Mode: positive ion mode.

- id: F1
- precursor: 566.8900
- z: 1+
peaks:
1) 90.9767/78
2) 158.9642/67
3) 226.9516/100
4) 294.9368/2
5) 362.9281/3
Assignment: Likely inorganic or metal-containing ion. (p = 0.80). RT 11.8 min.

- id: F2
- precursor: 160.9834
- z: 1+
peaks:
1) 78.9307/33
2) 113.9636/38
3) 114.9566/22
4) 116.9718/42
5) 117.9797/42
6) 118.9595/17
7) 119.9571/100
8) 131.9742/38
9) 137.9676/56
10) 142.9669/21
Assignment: Likely inorganic or metal-containing ion. (p = 0.80). RT 11.9 min.

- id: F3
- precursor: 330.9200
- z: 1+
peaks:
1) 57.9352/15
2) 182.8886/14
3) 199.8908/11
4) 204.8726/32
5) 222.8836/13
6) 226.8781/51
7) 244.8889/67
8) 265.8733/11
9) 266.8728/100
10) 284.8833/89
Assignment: Likely inorganic or metal-containing ion. (p = 0.80). RT 11.9 min.

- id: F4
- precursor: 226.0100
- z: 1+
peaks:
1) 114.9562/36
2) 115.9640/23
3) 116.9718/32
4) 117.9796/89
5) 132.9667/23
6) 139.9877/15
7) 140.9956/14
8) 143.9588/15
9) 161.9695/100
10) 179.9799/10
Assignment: Likely inorganic or metal-containing ion. (p = 0.80). RT 11.9 min.

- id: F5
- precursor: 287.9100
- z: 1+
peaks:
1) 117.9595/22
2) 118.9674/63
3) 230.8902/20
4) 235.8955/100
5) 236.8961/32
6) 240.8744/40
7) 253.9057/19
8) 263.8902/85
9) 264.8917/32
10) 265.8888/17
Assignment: Likely inorganic or metal-containing ion. (p = 0.80). RT 11.9 min.

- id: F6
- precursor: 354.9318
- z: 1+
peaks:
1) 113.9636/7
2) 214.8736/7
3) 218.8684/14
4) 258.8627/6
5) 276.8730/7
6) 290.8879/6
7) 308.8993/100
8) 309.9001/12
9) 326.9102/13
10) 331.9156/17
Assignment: Likely inorganic or metal-containing ion. (p = 0.80). RT 11.8 min.

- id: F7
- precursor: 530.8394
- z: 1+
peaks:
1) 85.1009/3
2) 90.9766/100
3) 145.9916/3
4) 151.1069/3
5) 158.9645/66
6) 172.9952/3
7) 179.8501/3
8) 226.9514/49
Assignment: Likely salt cluster ion: C5H9O12Cl2Na7K+. (p = 0.85). RT 11.8 min.

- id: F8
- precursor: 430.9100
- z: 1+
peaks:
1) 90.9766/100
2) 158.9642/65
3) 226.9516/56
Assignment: Likely inorganic or metal-containing ion. (p = 0.80). RT 11.8 min.

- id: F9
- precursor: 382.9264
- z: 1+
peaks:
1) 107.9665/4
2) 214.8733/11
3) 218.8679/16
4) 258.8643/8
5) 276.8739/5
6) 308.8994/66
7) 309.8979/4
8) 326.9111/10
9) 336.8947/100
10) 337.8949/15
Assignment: Likely inorganic or metal-containing ion. (p = 0.80). RT 11.8 min.

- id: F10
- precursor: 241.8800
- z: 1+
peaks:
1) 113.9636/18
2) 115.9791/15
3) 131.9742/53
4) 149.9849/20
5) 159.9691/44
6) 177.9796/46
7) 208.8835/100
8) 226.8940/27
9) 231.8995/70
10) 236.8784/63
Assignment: Likely inorganic or metal-containing ion. (p = 0.80). RT 11.9 min.

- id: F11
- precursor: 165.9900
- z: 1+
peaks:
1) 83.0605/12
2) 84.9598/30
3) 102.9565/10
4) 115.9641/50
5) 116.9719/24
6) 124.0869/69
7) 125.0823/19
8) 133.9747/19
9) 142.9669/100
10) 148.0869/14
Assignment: Likely inorganic or metal-containing ion. A better scan would help confirm this. (p = 0.78). RT 11.8 min.

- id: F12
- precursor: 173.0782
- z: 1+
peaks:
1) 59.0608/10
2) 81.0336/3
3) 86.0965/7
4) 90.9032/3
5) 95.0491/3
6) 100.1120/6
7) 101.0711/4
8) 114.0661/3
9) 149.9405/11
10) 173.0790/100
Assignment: Likely inorganic or metal-containing ion. A better scan would help confirm this. (p = 0.78). RT 11.8 min.

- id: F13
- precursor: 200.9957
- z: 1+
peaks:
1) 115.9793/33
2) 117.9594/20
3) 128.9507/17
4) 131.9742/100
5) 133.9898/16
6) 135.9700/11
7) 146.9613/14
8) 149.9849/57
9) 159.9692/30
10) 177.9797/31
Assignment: Likely inorganic or metal-containing ion. (p = 0.80). RT 11.9 min.

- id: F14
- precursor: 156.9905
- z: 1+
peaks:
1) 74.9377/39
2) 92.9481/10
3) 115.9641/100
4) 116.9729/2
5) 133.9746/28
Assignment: Likely inorganic or metal-containing ion. (p = 0.80). RT 11.9 min.

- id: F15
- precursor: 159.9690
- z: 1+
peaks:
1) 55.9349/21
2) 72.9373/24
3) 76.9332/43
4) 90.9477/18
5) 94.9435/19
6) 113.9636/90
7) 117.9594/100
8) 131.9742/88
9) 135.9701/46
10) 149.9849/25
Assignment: Likely inorganic or metal-containing ion. (p = 0.80). RT 11.9 min.

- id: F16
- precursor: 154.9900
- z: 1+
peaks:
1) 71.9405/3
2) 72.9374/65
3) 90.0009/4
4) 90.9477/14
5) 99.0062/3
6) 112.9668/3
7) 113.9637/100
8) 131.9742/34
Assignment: Likely inorganic or metal-containing ion. (p = 0.80). RT 11.9 min.

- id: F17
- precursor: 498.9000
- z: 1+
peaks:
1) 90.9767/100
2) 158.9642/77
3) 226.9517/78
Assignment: Likely salt cluster ion: C7H3O10F6Na6+. (p = 0.96). RT 11.8 min.

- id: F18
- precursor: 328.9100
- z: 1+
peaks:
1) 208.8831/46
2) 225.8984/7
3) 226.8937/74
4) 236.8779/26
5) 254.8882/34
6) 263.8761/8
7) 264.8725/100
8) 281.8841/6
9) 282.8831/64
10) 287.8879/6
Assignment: Likely inorganic or metal-containing ion. (p = 0.80). RT 11.9 min.

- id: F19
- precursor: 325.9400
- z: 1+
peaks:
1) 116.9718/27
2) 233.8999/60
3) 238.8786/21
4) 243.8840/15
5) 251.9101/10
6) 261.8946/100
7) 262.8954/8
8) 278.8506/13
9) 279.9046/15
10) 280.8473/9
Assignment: Likely inorganic or metal-containing ion. (p = 0.80). RT 11.9 min.

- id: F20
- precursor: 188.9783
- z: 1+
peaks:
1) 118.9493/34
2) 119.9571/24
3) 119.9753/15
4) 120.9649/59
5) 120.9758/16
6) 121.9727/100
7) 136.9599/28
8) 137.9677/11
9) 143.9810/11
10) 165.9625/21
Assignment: Likely inorganic or metal-containing ion. (p = 0.80). RT 11.9 min.

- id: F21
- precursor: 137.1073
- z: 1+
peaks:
1) 95.0604/8 C5H7N2+
2) 96.0555/6
3) 96.0807/2 C6H10N+
4) 97.0760/4 C5H9N2+
5) 109.0761/16 C6H9N2+
6) 110.0713/3
7) 111.0553/3
8) 119.0603/4
9) 120.0555/3
10) 137.1073/100 C8H13N2+ precursor
Assignment: Likely formula C8H12N2 ([M+H]+, ion C8H13N2+). (p = 0.82). RT 11.8 min.
Structure candidates for C8H12N2 [M+H]+, most likely first: 2,3,5,6-Tetramethylpyrazine, Cc1nc(C)c(C)nc1C: 6%; 3,5-dimethyl-1-prop-2-enylpyrazole, C=CCn1nc(C)cc1C: 4%; 2-ethyl-3,5-dimethylpyrazine, CCc1ncc(C)nc1C: 3%; something else: 87%

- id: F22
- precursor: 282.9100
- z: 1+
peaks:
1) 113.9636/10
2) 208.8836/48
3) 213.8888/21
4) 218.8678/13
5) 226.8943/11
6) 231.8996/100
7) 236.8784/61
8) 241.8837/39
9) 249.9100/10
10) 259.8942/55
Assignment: Likely inorganic or metal-containing ion. (p = 0.80). RT 11.9 min.

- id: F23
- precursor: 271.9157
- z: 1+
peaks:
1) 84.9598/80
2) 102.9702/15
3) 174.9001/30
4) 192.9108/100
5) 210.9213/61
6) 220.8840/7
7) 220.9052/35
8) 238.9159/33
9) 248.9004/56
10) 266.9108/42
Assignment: Likely inorganic or metal-containing ion. (p = 0.80). RT 11.9 min.

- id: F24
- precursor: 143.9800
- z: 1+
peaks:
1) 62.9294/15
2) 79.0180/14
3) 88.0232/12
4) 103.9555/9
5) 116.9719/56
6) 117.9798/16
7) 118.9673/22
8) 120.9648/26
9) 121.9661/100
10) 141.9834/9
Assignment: Likely inorganic or metal-containing ion. (p = 0.80). RT 11.9 min.

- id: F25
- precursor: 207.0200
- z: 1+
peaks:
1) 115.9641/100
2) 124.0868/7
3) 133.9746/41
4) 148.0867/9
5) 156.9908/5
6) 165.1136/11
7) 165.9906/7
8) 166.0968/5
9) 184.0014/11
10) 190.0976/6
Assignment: Likely inorganic or metal-containing ion. A better scan would help confirm this. (p = 0.78). RT 11.8 min.

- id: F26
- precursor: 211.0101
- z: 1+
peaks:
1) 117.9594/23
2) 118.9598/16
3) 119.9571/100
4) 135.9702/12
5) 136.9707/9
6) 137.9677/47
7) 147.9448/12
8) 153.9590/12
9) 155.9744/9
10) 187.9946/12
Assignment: Likely inorganic or metal-containing ion. (p = 0.80). RT 11.9 min.

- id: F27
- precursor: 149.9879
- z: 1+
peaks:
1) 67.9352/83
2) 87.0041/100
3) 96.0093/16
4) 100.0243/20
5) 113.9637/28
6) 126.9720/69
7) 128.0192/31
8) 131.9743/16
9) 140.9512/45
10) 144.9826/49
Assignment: Likely inorganic or metal-containing ion. (p = 0.80). RT 11.9 min.

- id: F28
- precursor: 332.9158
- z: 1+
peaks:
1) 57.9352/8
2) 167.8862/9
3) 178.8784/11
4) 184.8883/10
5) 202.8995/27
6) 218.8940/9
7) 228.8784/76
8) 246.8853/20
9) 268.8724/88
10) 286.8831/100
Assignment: Likely inorganic or metal-containing ion. (p = 0.80). RT 11.9 min.

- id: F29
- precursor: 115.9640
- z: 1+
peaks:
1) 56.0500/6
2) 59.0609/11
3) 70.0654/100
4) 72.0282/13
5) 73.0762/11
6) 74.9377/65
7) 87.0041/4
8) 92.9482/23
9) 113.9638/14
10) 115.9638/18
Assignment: Likely nickel adduct ion: NiC2H4NO+. A better scan would help confirm this. (p = 0.76). RT 11.9 min.

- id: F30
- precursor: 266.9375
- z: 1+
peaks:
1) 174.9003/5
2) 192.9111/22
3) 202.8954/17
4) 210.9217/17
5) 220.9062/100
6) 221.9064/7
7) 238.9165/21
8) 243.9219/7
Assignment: Likely inorganic or metal-containing ion. (p = 0.80). RT 11.9 min.

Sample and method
Organism: Homo sapiens
Acquired on: Q Exactive
Preparation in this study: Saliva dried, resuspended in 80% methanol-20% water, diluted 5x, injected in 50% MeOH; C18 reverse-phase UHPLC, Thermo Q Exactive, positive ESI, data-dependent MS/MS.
Run details: material: saliva; time: 16:00 h; extract: 80% methanol
Title: SEED - Saliva Dataset
MassIVE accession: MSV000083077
